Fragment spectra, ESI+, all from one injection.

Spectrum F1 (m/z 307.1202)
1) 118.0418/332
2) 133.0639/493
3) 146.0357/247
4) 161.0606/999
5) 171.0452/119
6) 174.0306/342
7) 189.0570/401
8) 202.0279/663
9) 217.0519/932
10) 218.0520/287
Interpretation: Formula candidates: C17H15N4O2+ 0.34. Losses from the precursor: C6H10O4 to 161.0606. tR 14.0 min.

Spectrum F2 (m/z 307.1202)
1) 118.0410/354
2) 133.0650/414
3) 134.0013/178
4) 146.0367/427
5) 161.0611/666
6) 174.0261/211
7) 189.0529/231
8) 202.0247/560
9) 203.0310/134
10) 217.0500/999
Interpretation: Losses from the precursor: C6H10O4 to 161.0611. Low-mass fragments fit 133.0650 C9H9O+. tR 14.9 min.

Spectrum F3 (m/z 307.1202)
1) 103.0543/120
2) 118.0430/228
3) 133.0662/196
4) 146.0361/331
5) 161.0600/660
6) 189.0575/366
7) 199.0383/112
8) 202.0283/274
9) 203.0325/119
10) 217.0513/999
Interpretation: Low-mass fragments fit 103.0543 C8H7+. tR 15.1 min.

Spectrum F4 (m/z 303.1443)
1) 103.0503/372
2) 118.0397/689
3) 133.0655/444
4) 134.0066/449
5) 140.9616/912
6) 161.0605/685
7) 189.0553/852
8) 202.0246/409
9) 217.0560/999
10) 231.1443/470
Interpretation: Low-mass fragments fit 103.0503 C3H7N2O2+. tR 13.9 min.

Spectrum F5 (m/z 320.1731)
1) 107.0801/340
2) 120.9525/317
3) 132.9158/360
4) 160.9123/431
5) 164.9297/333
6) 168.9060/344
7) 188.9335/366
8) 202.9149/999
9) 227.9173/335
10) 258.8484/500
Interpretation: No confident match or formula. tR 14.7 min.

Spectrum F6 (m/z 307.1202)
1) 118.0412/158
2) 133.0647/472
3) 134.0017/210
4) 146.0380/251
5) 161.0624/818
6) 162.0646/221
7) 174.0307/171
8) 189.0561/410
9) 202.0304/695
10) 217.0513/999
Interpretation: Losses from the precursor: C6H10O4 to 161.0624. tR 14.3 min.

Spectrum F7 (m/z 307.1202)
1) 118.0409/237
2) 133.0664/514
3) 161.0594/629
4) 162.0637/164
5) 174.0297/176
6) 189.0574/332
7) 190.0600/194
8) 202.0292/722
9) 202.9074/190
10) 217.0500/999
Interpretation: Low-mass fragments fit 118.0409 C6H4N3+. tR 14.7 min.

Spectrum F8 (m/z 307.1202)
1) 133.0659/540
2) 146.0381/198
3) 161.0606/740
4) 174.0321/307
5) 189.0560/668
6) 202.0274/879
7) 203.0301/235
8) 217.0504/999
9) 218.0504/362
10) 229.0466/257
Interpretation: Losses from the precursor: C6H10O4 to 161.0606. tR 13.9 min.

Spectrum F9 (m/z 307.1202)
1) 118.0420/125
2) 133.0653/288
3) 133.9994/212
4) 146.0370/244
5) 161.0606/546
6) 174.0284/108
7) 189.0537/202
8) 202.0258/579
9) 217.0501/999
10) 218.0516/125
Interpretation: Losses from the precursor: C6H10O4 to 161.0606. tR 14.8 min.

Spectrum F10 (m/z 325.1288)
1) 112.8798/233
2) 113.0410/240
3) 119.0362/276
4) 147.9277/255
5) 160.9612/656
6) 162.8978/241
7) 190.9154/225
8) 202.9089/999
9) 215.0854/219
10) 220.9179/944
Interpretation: Low-mass fragments fit 119.0362 C5H3N4+. tR 14.7 min.

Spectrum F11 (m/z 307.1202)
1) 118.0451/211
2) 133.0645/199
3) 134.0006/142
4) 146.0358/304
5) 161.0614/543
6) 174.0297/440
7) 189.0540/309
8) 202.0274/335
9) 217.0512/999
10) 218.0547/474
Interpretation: Losses from the precursor: C6H10O4 to 161.0614. tR 14.2 min.

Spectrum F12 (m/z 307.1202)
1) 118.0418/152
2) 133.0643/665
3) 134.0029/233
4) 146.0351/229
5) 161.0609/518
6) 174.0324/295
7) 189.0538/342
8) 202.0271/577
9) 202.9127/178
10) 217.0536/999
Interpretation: Losses from the precursor: C6H10O4 to 161.0609. Low-mass fragments fit 146.0351 C7H4N3O+. tR 13.8 min.

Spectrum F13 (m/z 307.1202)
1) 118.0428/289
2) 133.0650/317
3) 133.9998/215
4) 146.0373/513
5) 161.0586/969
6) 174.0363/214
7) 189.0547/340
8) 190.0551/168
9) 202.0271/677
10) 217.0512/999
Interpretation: Low-mass fragments fit 133.0650 C9H9O+. tR 14.4 min.

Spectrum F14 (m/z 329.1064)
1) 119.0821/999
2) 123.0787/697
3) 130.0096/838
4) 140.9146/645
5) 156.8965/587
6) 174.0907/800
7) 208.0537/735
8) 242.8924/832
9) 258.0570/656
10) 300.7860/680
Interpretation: Low-mass fragments fit 119.0821 C4H11N2O2+. tR 13.9 min.

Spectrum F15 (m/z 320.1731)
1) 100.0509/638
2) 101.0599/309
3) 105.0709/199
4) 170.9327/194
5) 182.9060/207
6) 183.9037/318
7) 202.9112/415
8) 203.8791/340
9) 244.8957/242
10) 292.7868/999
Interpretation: Low-mass fragments fit 101.0599 C5H9O2+, 100.0509 C3H6N3O+. tR 15.0 min.

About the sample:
Listed for the study as a whole: Human, Rat, Mouse, Monkey
Acquired on: 6530 QTOF/MS
Run details: material: liver microsomes; time: 4 h
Title: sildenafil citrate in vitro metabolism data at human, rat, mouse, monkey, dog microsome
